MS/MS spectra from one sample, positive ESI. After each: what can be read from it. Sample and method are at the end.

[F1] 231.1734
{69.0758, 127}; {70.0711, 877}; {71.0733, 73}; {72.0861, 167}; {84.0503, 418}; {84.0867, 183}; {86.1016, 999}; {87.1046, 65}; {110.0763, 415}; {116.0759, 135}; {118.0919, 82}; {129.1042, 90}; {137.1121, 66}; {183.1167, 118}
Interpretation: Ion formula probably C11H23N2O3+. This spectrum alone may not be enough to confirm it. Much of the strong signal is not assigned to this ion. tR 0.5 min.

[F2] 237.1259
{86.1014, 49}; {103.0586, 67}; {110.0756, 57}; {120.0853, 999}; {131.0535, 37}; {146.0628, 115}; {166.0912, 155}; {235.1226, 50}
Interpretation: Ranked ion formulas (unconfirmed): C9H21N2O3S+ (76% of fragment height). Precursor loses C3H9NO2 to 146.0628. tR 1.5 min.

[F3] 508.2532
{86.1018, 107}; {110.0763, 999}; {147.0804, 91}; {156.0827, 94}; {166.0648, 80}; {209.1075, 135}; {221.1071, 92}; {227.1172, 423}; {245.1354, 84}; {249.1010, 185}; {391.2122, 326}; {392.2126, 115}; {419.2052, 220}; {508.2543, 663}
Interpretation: Ion formula probably C22H34N7O7+. This ion alone may not settle the call. (p = 0.68). tR 2.3 min.
Fragment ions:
147.0804: C10H11O+
166.0648: C12H8N+
209.1075: C14H13N2+
221.1071: C15H13N2+
227.1172: C14H15N2O+
419.2052: C19H27N6O5+ loss of C3H7NO2
508.2543: C22H34N7O7+ precursor

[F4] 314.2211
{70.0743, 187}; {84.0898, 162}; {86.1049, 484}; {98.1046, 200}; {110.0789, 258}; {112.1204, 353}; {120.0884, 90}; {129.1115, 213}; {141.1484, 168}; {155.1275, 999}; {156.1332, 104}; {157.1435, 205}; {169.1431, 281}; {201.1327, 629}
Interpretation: Unknown. tR 3.1 min.

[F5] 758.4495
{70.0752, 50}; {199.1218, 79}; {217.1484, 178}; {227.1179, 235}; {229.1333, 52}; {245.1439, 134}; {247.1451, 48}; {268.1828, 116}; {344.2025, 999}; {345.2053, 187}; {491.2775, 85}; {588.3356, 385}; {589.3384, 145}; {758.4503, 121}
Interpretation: Ranked ion formulas (unconfirmed): C42H64NO11+ (93% of fragment height). tR 3.5 min.

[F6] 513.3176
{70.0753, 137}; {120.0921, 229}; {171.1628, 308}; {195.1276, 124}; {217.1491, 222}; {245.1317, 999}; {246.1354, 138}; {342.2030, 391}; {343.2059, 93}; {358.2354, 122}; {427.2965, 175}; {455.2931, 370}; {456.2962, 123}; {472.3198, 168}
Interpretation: Ranked ion formulas (unconfirmed): C26H45N2O8+ (83% of fragment height). tR 3.6 min.

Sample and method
Organism: Staphylococcus aureus
Mass spectrometer: maXis
Preparation in this study: Untargeted reversed-phase C18 HRLC-MS/MS on a maXis instrument.
Method: RP-C18 untargeted LC-MS/MS, maXis
Medium: RPMI
Study: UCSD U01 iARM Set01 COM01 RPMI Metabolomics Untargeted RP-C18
